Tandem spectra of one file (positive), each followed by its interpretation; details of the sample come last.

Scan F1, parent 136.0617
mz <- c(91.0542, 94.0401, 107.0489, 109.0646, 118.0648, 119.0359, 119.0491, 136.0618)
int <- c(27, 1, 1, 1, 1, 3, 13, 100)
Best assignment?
Composition C5H6N5+; not identified further. Eluted at 1.3 min.

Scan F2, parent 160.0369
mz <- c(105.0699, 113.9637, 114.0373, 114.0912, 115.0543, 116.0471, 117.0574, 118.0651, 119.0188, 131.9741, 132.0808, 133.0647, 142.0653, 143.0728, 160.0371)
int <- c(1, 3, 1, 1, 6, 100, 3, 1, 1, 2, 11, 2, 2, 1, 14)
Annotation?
Ion C7H7NNaO2+, likely [M+Na]+ of C7H7NO2; structure open. Eluted at 1.3 min.
Peak formulas, by exact mass: 116.0471 C6H7NNa+ (loss of CO2) | 160.0371 precursor
Chance of each structure for C7H7NO2 [M+Na]+: 2-Pyridylacetic acid, O=C(O)Cc1ccccn1 (6%) | 6-methylpyridine-2-carboxylic acid, Cc1cccc(C(=O)O)n1 (5%) | none of these (89%)

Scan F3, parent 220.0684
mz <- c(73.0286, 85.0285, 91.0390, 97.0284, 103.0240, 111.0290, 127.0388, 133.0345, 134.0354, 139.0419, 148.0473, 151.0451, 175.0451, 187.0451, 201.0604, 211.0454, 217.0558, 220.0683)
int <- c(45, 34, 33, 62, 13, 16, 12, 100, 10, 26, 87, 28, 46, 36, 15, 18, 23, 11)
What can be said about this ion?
Fragments with one fitting formula: 127.0388 C6H7O3+, 97.0284 C5H5O2+, 91.0390 C3H7O3+, 85.0285 C4H5O2+, 73.0286 C3H5O2+. Formula: undetermined. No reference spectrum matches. Eluted at 1.2 min.

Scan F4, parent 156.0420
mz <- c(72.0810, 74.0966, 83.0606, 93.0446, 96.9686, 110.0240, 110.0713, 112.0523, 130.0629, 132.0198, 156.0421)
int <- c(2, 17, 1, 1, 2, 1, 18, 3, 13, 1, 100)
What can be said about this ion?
Ion formula probably C5H11KNO2+. This ion alone may not settle the call. Eluted at 1.1 min.

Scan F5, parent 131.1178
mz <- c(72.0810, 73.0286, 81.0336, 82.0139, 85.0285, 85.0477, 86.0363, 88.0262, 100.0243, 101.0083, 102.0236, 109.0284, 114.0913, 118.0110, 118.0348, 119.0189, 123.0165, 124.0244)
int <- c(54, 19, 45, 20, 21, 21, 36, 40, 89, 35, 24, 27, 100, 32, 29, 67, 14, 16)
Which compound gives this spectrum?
Composition C6H15N2O+; not identified further. Possibly formed in the source. Some main peaks are unassigned, so the spectrum may be mixed. Eluted at 1.1 min.

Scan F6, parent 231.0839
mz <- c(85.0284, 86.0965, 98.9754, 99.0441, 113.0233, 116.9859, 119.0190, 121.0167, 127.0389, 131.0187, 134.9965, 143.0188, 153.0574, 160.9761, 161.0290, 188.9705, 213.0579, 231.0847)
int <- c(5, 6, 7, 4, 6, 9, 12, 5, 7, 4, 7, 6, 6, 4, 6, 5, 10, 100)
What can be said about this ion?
Formula: undetermined. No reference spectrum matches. Eluted at 1.4 min.

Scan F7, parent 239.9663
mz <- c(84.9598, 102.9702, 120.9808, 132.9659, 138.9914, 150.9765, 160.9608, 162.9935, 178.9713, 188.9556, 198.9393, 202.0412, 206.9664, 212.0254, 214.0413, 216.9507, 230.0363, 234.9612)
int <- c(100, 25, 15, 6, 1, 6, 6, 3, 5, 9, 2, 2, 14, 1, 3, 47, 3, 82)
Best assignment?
Likely inorganic or metal-containing ion. Eluted at 1.0 min.

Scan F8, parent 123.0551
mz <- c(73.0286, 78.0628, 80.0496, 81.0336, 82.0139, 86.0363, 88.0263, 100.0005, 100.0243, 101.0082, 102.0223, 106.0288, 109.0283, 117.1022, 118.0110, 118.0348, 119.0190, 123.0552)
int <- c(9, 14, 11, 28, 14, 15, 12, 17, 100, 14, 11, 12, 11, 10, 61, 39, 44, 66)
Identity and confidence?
Ion formula probably C6H7N2O+. Some main peaks are unassigned, so the spectrum may be mixed. Eluted at 1.1 min.

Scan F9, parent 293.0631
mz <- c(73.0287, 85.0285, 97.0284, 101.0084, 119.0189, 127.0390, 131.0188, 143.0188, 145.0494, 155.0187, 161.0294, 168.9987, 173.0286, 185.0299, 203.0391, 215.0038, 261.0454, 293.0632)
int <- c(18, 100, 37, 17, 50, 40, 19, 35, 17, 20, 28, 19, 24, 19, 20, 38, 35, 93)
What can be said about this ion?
Fragments with one fitting formula: 127.0390 C6H7O3+, 97.0284 C5H5O2+, 85.0285 C4H5O2+, 73.0287 C3H5O2+. Formula: undetermined. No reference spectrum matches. Eluted at 1.3 min.

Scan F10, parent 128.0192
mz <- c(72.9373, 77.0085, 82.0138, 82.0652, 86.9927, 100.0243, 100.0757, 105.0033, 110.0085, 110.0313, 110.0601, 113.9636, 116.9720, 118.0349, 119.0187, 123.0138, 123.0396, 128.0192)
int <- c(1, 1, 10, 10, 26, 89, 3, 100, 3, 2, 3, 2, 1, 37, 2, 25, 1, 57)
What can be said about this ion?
Likely magnesium adduct ion: MgC3H6NO3+. Eluted at 1.4 min.

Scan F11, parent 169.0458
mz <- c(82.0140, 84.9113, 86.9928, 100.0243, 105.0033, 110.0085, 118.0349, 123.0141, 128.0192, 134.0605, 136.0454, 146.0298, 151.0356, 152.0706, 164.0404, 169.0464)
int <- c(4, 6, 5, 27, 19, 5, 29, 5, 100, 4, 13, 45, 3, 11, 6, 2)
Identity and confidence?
Likely magnesium adduct ion: MgC5H9N2O3+. Eluted at 1.0 min.

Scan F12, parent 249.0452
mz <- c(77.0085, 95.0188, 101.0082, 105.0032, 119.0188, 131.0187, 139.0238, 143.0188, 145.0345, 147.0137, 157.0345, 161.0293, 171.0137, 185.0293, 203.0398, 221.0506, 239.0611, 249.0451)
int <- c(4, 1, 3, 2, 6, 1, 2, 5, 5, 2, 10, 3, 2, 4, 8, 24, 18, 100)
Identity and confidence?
Precursor loses CO to 221.0506, CH2O2 to 203.0398, CH2O2 + H2O to 185.0293. Formula: undetermined. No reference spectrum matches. Eluted at 1.1 min.

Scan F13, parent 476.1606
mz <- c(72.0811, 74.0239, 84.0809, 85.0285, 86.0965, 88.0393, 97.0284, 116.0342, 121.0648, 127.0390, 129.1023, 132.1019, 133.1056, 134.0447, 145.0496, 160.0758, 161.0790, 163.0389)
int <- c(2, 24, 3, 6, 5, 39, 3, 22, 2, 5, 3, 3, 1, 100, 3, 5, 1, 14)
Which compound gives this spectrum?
Ion formula probably C16H30NO15+. This ion alone may not settle the call. Eluted at 1.2 min.
Peak formulas, by exact mass: 74.0239 C2H4NO2+ | 85.0285 C4H5O2+ | 86.0965 C5H12N+ | 88.0393 C3H6NO2+ | 116.0342 C4H6NO3+ | 127.0390 C6H7O3+ | 134.0447 C4H8NO4+ | 160.0758 C10H10NO+ | 163.0389 C9H7O3+

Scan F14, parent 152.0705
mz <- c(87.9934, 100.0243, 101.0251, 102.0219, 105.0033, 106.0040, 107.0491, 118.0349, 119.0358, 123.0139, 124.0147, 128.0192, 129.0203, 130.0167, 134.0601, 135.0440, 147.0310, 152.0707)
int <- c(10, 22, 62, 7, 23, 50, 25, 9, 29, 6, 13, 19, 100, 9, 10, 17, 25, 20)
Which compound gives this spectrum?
Ion formula probably C8H10NO2+. Eluted at 1.1 min.

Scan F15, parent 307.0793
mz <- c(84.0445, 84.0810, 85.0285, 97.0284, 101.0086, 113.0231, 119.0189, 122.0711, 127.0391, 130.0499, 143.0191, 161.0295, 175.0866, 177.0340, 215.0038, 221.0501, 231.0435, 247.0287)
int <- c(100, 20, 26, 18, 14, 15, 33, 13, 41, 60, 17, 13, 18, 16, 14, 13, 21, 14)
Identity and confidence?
Fragments with one fitting formula: 130.0499 C5H8NO3+, 127.0391 C6H7O3+, 122.0711 C6H8N3+, 113.0231 C5H5O3+, 97.0284 C5H5O2+, 85.0285 C4H5O2+, 84.0810 C5H10N+, 84.0445 C4H6NO+. Formula: undetermined. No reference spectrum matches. Eluted at 1.3 min.

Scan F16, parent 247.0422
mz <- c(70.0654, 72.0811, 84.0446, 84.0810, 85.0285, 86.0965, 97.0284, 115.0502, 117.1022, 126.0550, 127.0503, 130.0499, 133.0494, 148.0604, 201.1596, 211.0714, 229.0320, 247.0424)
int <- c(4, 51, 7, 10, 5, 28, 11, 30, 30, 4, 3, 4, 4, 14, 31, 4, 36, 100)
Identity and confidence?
Precursor loses H2O to 229.0320. Fragments with one fitting formula: 127.0503 C5H7N2O2+, 126.0550 C6H8NO2+, 115.0502 C4H7N2O2+, 97.0284 C5H5O2+, 85.0285 C4H5O2+, 84.0446 C4H6NO+. Formula: undetermined. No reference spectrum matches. Eluted at 1.2 min.

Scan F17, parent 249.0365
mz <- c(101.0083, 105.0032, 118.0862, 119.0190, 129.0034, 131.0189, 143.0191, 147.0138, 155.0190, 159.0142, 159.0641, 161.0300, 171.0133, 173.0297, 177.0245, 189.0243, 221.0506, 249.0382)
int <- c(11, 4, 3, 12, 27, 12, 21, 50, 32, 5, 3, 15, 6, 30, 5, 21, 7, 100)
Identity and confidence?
Ion formula probably C10H10NaO6+. This ion alone may not settle the call. Some main peaks are unassigned, so the spectrum may be mixed. Eluted at 1.1 min.

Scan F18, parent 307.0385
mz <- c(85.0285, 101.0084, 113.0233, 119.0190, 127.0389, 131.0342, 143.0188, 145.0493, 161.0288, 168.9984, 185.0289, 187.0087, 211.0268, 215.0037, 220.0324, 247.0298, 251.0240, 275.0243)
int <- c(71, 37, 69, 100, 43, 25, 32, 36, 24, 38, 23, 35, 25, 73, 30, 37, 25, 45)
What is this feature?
Fragments with one fitting formula: 127.0389 C6H7O3+, 113.0233 C5H5O3+, 85.0285 C4H5O2+. Formula: undetermined. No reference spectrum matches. Eluted at 1.4 min.

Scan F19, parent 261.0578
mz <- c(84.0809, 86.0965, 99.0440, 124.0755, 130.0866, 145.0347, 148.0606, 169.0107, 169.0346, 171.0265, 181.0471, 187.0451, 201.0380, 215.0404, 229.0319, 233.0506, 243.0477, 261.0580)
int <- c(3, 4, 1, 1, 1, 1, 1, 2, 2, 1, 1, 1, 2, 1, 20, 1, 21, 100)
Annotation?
Precursor loses H2O to 243.0477, CH4O to 229.0319. Formula: undetermined. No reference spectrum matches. Eluted at 1.3 min.

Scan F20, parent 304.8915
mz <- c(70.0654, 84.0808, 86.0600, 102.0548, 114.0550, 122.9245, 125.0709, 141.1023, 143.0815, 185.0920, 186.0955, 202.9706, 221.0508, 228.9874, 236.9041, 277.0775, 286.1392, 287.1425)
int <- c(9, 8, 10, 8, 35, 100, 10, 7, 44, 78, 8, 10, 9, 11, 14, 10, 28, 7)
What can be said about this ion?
Likely inorganic or metal-containing ion. A better scan would help confirm this. Eluted at 1.1 min.

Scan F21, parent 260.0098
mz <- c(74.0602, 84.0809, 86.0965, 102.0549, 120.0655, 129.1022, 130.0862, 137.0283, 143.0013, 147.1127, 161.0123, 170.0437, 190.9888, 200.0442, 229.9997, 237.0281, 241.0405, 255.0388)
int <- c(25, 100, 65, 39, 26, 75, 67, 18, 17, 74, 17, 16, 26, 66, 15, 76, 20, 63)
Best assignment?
Precursor loses CH2O to 229.9997. Formula: undetermined. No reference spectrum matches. Eluted at 1.1 min.

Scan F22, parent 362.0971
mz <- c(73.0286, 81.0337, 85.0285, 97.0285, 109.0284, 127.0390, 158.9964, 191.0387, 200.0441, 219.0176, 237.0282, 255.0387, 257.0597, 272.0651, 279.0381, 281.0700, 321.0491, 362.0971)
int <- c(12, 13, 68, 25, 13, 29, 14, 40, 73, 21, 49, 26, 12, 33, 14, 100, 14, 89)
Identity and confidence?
Precursor loses C6H10O5 to 200.0441. Fragments with one fitting formula: 127.0390 C6H7O3+, 109.0284 C6H5O2+, 97.0285 C5H5O2+, 85.0285 C4H5O2+, 81.0337 C5H5O+, 73.0286 C3H5O2+. Formula: undetermined. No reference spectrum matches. Eluted at 1.1 min.

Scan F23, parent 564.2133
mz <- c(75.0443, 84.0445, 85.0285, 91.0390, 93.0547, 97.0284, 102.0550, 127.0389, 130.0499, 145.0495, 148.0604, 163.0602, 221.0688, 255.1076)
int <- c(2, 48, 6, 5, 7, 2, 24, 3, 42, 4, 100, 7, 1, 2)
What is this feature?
Fragments with one fitting formula: 163.0602 C6H11O5+, 148.0604 C5H10NO4+, 130.0499 C5H8NO3+, 102.0550 C4H8NO2+, 93.0547 C3H9O3+, 85.0285 C4H5O2+, 84.0445 C4H6NO+. Formula: undetermined. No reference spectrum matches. Eluted at 1.2 min.

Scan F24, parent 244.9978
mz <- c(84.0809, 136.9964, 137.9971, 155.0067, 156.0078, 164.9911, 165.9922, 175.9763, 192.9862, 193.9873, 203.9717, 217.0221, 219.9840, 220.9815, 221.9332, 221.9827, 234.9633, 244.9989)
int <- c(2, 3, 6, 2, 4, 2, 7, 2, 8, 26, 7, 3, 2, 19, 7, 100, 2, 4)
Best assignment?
Likely inorganic or metal-containing ion. Eluted at 1.0 min.

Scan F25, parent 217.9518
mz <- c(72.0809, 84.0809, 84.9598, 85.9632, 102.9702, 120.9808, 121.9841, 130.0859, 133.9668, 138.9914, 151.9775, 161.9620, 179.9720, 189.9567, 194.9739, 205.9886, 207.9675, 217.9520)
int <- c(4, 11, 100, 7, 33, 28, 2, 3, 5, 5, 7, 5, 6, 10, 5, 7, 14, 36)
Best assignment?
Likely inorganic or metal-containing ion. Eluted at 1.0 min.

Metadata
Species: Solanum lycopersicum
Acquired on: Q Exactive
Study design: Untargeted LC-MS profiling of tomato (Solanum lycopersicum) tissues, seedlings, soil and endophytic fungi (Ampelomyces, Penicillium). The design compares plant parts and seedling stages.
Extract: methanol-water (1:1)
Time: 3 days post planting
Material: Seedling
Method: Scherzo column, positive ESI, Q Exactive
Project: Tomato Endophyte Positive Mode
